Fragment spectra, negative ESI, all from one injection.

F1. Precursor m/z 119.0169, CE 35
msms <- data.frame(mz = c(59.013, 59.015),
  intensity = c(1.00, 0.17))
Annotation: Tentative composition C4H7O2S-. Another ion of the same compound would help confirm this. The spectrum may be mixed. Retention 6.8 min.
Peak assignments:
- 59.013 C2H3O2- (C2H4S lost)

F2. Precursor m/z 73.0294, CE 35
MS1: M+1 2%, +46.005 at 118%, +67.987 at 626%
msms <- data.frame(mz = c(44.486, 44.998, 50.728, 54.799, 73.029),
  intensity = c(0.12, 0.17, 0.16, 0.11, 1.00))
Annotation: Composition C3H5O2-; not identified further. A better scan would help confirm this. Retention 6.8 min.

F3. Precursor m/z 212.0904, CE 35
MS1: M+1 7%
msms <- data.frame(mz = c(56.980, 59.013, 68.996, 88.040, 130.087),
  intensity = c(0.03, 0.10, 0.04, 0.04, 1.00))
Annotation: By mass alone: 130.087 C6H12NO2-, 59.013 C2H3O2-. Retention 6.8 min.

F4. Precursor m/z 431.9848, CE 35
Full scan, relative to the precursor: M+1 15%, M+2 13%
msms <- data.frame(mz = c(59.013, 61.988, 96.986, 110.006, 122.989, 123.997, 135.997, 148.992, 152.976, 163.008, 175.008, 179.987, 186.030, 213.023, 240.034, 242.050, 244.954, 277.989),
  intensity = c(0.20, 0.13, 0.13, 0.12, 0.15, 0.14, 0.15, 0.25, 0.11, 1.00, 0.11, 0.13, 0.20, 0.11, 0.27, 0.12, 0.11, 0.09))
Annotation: By mass alone: 59.013 C2H3O2-. Retention 6.8 min.

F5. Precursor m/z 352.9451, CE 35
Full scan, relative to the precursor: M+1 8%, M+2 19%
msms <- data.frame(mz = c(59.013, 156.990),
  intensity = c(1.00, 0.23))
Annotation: Likely salt cluster ion: C6H12O10PK2-. Retention 6.9 min.

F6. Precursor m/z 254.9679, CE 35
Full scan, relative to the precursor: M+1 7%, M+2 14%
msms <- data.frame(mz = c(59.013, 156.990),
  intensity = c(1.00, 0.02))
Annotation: Likely salt cluster ion: C6H9O6K2-. Retention 6.9 min.

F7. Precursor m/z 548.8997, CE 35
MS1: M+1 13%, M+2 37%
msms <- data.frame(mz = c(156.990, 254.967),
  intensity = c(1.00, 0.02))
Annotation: Likely salt cluster ion: C6H8O14F6P2Na3-. Retention 6.9 min.

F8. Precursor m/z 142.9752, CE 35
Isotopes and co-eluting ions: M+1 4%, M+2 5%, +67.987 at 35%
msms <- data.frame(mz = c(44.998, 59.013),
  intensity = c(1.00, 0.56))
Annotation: Likely salt cluster ion: C3H4O4K-. Retention 6.9 min.

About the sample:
Organism: Homo sapiens
Acquired on: Thermo Orbitrap Fusion Lumos Tribrid
Treatment: CD19 CAR T cell therapy
Material: bone marrow serum
Time: day 28 after CAR T infusion
Clinical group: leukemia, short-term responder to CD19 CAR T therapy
Method: HILIC negative
This injection: outcome: Short term responders
Project: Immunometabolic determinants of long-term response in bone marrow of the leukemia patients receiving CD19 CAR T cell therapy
